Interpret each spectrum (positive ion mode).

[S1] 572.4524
57.0704 (40, C4H9+), 71.0859 (34, C5H11+), 81.0700 (38, C6H9+), 95.0856 (47, C7H11+), 97.1012 (20, C7H13+), 99.0441 (62, C5H7O2+), 109.1013 (28, C8H13+), 123.0805 (20, C8H11O+), 165.0912 (55, C10H13O2+), 179.1067 (33, C11H15O2+), 183.1017 (35, C10H15O3+), 207.1018 (100, C12H15O3+), 225.1122 (43, C12H17O4+), 537.4144 (23, C32H57O6+ (H2O + NH3 lost))
-> Best ion formula, uncertain: C32H62NO7+. Confidence 0.78. Elutes at 355 s.

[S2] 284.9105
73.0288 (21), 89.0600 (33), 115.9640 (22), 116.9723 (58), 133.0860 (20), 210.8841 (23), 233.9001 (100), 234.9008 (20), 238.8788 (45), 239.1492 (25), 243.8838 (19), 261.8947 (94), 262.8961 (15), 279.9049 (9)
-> Likely inorganic or metal-containing ion. Confidence 0.80. Elutes at 356 s.

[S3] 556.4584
55.0548 (14, C4H7+), 81.0701 (68, C6H9+), 83.0494 (29, C5H7O+), 87.0443 (14, C4H7O2+), 99.0442 (15, C5H7O2+), 101.0599 (32, C5H9O2+), 127.0754 (16, C7H11O2+), 149.0963 (25, C10H13O+), 163.1121 (20, C11H15O+), 167.1069 (37, C10H15O2+), 191.1068 (46, C12H15O2+), 209.1176 (100, C12H17O3+), 210.1209 (14), 227.1279 (22, C12H19O4+)
-> Likely formula C32H58O6 ([M+NH4]+, ion C32H62NO6+). Confidence 0.82. Elutes at 356 s.

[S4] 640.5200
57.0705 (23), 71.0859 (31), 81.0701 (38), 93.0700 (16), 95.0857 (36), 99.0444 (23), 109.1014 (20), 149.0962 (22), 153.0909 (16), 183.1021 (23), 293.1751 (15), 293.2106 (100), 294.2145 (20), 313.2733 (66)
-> Fragments with one fitting formula: 109.1014 C8H13+, 95.0857 C7H11+, 93.0700 C7H9+, 81.0701 C6H9+, 71.0859 C5H11+, 57.0705 C4H9+. No confident formula. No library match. Elutes at 358 s.

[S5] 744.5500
57.0704 (33, C4H9+), 59.0497 (56, C3H7O+), 67.0547 (24, C5H7+), 71.0860 (25, C5H11+), 81.0703 (27, C6H9+), 89.0599 (25, C4H9O2+), 97.1012 (54, C7H13+), 101.0600 (42, C5H9O2+), 107.0855 (20, C8H11+), 125.0962 (78, C8H13O+), 189.1127 (41, C9H17O4+), 227.1278 (100, C12H19O4+), 397.2216 (36, C21H33O7+), 539.4308 (22)
-> Best ion formula, uncertain: C37H78NO13+. The call may need more than this one scan. Confidence 0.58. Elutes at 359 s.
Possible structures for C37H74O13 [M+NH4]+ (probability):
- CCCCCCCCCCCCCC(=O)OCCOCCOCCOCCOCCOCCOCCOCCOCCOCCOCCOC (in silico), p=11%
- other, p=89%

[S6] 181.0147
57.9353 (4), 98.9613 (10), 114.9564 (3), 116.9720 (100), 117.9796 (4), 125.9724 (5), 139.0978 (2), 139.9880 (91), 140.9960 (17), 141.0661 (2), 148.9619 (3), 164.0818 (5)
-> Likely inorganic or metal-containing ion. Confidence 0.80. Elutes at 360 s.

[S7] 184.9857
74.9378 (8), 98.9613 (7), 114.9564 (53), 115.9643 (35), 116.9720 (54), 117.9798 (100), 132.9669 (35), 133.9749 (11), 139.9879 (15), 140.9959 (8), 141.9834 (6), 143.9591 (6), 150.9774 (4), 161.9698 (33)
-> Likely inorganic or metal-containing ion. Confidence 0.80. Elutes at 362 s.

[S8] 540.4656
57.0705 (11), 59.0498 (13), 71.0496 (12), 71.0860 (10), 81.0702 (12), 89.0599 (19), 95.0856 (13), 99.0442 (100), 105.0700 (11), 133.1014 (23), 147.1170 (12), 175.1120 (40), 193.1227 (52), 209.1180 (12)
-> Fragments with one fitting formula: 147.1170 C11H15+, 133.1014 C10H13+, 105.0700 C8H9+, 95.0856 C7H11+, 89.0599 C4H9O2+, 81.0702 C6H9+, 71.0860 C5H11+, 71.0496 C4H7O+, 59.0498 C3H7O+, 57.0705 C4H9+. Often a marker: 89.0599 (polyethylene glycol unit); isomers are possible. Candidate ion formulas, none certain: C32H62NO5+, score 0.40. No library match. Elutes at 363 s.

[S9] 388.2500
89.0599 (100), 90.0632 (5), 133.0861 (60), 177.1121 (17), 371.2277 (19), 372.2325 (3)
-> Fragments with one fitting formula: 89.0599 C4H9O2+. Often a marker: 89.0599 (polyethylene glycol unit); isomers are possible. Candidate ion formulas, none certain: C20H38NO4S+, score 0.39. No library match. Elutes at 368 s.

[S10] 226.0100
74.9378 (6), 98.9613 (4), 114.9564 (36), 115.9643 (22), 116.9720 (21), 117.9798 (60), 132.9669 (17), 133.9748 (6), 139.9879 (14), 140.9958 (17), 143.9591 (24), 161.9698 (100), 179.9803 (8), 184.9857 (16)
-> Likely inorganic or metal-containing ion. Confidence 0.80. Elutes at 370 s.

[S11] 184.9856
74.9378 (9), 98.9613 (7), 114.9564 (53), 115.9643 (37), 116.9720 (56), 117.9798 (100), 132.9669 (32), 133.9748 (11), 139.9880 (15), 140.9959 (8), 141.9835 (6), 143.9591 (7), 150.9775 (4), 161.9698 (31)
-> Likely inorganic or metal-containing ion. Confidence 0.80. Elutes at 373 s.

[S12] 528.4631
67.0546 (3), 83.0493 (4, C5H7O+), 93.0701 (5, C7H9+), 95.0492 (100, C6H7O+), 96.0523 (6), 111.0806 (44, C7H11O+), 113.0597 (8, C6H9O2+), 153.0912 (40, C9H13O2+)
-> Best ion formula, uncertain: C31H62NO5+. This ion alone may not settle the call. Confidence 0.59. Elutes at 376 s.

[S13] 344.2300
89.0599 (100, C4H9O2+), 90.0634 (5), 105.0337 (20, C7H5O+), 132.0443 (2), 133.0861 (69, C6H13O3+), 134.0891 (3), 156.1386 (2), 163.0757 (28, C10H11O2+ (C4H23NO6 lost)), 164.0801 (4), 177.1127 (15, C8H17O4+ (C6H17NO4 lost)), 327.2014 (30, C14H31O8+ (NH3 lost)), 328.2054 (7)
-> Likely heptaethylene glycol, OCCOCCOCCOCCOCCOCCOCCO (C14H30O8, [M+NH4]+). Class: Organooxygen compounds. Confidence 0.88. Elutes at 377 s.
Possible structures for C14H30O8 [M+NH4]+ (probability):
- heptaethylene glycol, OCCOCCOCCOCCOCCOCCOCCO, p=88%
- other, p=12%

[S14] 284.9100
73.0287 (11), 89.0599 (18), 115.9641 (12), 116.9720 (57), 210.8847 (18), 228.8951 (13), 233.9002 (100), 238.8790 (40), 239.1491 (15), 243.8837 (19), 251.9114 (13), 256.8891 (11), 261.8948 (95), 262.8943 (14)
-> Likely inorganic or metal-containing ion. Confidence 0.80. Elutes at 377 s.

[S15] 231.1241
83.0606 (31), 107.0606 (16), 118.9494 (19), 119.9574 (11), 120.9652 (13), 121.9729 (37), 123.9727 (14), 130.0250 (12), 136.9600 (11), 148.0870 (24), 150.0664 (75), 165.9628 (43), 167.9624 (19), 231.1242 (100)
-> Ion formula C12H15N4O+; adduct and structure open. This scan alone may not settle the call. Elutes at 379 s.

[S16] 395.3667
57.0704 (37, C4H9+), 71.0859 (35, C5H11+), 81.0702 (76, C6H9+), 85.1014 (34, C6H13+), 89.0597 (27), 95.0856 (43, C7H11+), 105.0699 (33, C8H9+), 133.1015 (41, C10H13+), 145.1013 (70, C11H13+), 147.1172 (49, C11H15+), 155.0110 (38), 159.1172 (71, C12H15+), 354.3723 (53), 395.3671 (100, C29H47+ precursor)
-> Best ion formula, uncertain: C29H47+. Confidence 0.57. Elutes at 383 s.

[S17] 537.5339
57.0705 (2), 81.0701 (6, C6H9+), 83.0860 (2), 95.0857 (3), 252.2682 (3), 264.2686 (18, C18H34N+), 265.2710 (6), 281.2950 (31, C18H37N2+), 282.2784 (100, C18H36NO+), 283.2819 (15), 299.3052 (22, C18H39N2O+), 300.3090 (3)
-> Best ion formula, uncertain: C34H69N2O2+. Confidence 0.63. Elutes at 383 s.
Possible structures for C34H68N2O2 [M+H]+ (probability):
- N-[2-(hexadecanoylamino)ethyl]hexadecanamide, CCCCCCCCCCCCCCCC(=O)NCCNC(=O)CCCCCCCCCCCCCCC, p=33%
- N-(2-aminoethyl)-N-hexadecanoylhexadecanamide, CCCCCCCCCCCCCCCC(=O)N(CCN)C(=O)CCCCCCCCCCCCCCC, p=4%
- other, p=63%

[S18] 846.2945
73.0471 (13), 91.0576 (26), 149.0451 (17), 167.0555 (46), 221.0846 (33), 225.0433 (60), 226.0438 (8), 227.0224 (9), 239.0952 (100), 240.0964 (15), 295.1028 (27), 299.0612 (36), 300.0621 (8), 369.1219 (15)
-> Likely siloxane background ion. Confidence 0.95. Elutes at 395 s.

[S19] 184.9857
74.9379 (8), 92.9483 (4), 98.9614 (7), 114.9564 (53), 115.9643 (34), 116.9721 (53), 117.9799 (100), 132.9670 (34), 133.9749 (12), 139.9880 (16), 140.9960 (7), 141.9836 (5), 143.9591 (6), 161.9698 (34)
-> Likely inorganic or metal-containing ion. Confidence 0.80. Elutes at 396 s.

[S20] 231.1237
83.0606 (21, C4H7N2+ (C8H8N2O lost)), 87.9773 (12), 105.0036 (14), 107.0608 (11, C6H7N2+ (C6H8N2O lost)), 130.0248 (6), 148.0869 (25, C8H10N3+ (C4H5NO lost)), 149.0709 (31, C8H9N2O+ (C4H6N2 lost)), 150.0662 (46, C7H8N3O+ (C5H7N lost)), 165.9622 (11), 173.0309 (10), 189.1139 (32, C10H13N4+ (C2H2O lost)), 190.0596 (11), 190.0970 (27, C10H12N3O+ (C2H3N lost)), 231.1235 (100, C12H15N4O+ precursor)
-> Best ion formula, uncertain: C12H15N4O+. This scan alone may not settle the call. Confidence 0.90. Elutes at 402 s.

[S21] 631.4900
81.0701 (6, C6H9+), 87.0441 (6, C4H7O2+), 111.0719 (5), 133.0276 (6, C8H5O2+), 136.8932 (7), 185.2152 (5), 196.0494 (6), 264.2690 (10), 313.2737 (6, C19H37O3+), 319.1881 (100, C17H28NaO4+), 319.2247 (45), 320.1919 (12), 608.3452 (8), 631.4886 (91, C37H68NaO6+ precursor)
-> Best ion formula, uncertain: C37H68NaO6+. Elutes at 405 s.

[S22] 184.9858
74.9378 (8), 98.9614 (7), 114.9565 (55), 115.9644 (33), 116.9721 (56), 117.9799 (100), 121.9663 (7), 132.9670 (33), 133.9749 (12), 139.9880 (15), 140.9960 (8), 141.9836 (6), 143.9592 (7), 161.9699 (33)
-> Likely inorganic or metal-containing ion. Confidence 0.80. Elutes at 408 s.

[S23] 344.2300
87.0444 (3), 89.0599 (100, C4H9O2+), 90.0635 (2), 90.9769 (2), 105.0336 (23, C7H5O+), 107.9671 (10), 133.0861 (69, C6H13O3+), 134.0894 (5), 163.0759 (31, C10H11O2+ (C4H23NO6 lost)), 164.0790 (6), 177.1126 (17, C8H17O4+ (C6H17NO4 lost)), 221.1389 (2), 327.2011 (39, C14H31O8+ (NH3 lost)), 328.2055 (6)
-> Likely heptaethylene glycol, OCCOCCOCCOCCOCCOCCOCCO (C14H30O8, [M+NH4]+). Confidence 0.87. Elutes at 410 s.
Possible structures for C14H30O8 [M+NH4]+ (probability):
- heptaethylene glycol, OCCOCCOCCOCCOCCOCCOCCO, p=87%
- other, p=13%

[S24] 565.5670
90.9768 (6), 158.9645 (6), 226.9515 (10), 281.2949 (36, C18H37N2+), 282.2783 (100, C18H36NO+), 283.2820 (19), 299.3053 (25, C18H39N2O+), 300.3082 (5), 309.3261 (32, C20H41N2+), 310.3092 (100, C20H40NO+), 311.3135 (18), 327.3367 (25, C20H43N2O+), 328.3402 (4), 565.5668 (11, C36H73N2O2+ precursor)
-> [M+H]+ of C36H72N2O2; probably N-[2-(hexadecanoylamino)ethyl]octadecanamide, CCCCCCCCCCCCCCCCCC(=O)NCCNC(=O)CCCCCCCCCCCCCCC or a near isomer. Class: Fatty Acyls. Confidence 0.73. Elutes at 417 s.
Possible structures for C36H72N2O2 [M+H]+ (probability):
- N-[2-(hexadecanoylamino)ethyl]octadecanamide, CCCCCCCCCCCCCCCCCC(=O)NCCNC(=O)CCCCCCCCCCCCCCC, p=73%
- other, p=27%

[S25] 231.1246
83.0606 (19, C4H7N2+ (C8H8N2O lost)), 87.9772 (13), 90.9769 (9), 104.0084 (14), 107.0603 (12, C6H7N2+ (C6H8N2O lost)), 121.9725 (5), 148.0869 (22, C8H10N3+ (C4H5NO lost)), 149.0714 (26, C8H9N2O+ (C4H6N2 lost)), 150.0662 (38, C7H8N3O+ (C5H7N lost)), 162.9980 (19), 165.9623 (6), 189.1137 (15, C10H13N4+ (C2H2O lost)), 190.0972 (24, C10H12N3O+ (C2H3N lost)), 231.1237 (100, C12H15N4O+ precursor)
-> Best ion formula, uncertain: C12H15N4O+. Confidence 0.64. Elutes at 423 s.

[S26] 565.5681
90.9767 (4), 226.9520 (7), 262.2528 (5, C18H32N+), 281.2949 (33, C18H37N2+), 282.2784 (100, C18H36NO+), 283.2822 (16), 299.3053 (22, C18H39N2O+), 309.3260 (29, C20H41N2+), 310.3094 (97, C20H40NO+), 311.3134 (18), 327.3371 (21, C20H43N2O+), 328.3411 (4), 397.3832 (9), 565.5676 (10, C36H73N2O2+ precursor)
-> [M+H]+ of C36H72N2O2; probably N-[2-(hexadecanoylamino)ethyl]octadecanamide, CCCCCCCCCCCCCCCCCC(=O)NCCNC(=O)CCCCCCCCCCCCCCC or a near isomer. Confidence 0.72. Elutes at 427 s.
Possible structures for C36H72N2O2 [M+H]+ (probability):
- N-[2-(hexadecanoylamino)ethyl]octadecanamide, CCCCCCCCCCCCCCCCCC(=O)NCCNC(=O)CCCCCCCCCCCCCCC, p=72%
- other, p=28%

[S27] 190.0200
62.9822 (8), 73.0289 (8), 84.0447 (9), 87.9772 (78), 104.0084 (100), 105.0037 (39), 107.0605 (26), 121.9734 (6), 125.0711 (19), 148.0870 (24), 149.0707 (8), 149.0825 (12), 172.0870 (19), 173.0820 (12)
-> No confident formula. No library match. Elutes at 428 s.

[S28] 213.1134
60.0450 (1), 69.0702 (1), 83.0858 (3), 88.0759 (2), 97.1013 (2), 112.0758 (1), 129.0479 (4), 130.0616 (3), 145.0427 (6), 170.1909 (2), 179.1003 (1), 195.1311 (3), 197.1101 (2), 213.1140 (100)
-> Best ion formula, uncertain: C12H13N4+. This ion alone may not settle the call. Elutes at 429 s.

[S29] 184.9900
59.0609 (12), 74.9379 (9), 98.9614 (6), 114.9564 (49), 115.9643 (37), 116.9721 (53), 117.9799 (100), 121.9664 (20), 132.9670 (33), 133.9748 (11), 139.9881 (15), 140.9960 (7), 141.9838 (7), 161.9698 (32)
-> Likely inorganic or metal-containing ion. Confidence 0.80. Elutes at 433 s.

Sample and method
Species: Homo sapiens
Instrument: Q Exactive
Sample: time: day 3; material: feces; extract: ethanol-water (9:1); method: C18 reverse phase, positive ESI, Q Exactive
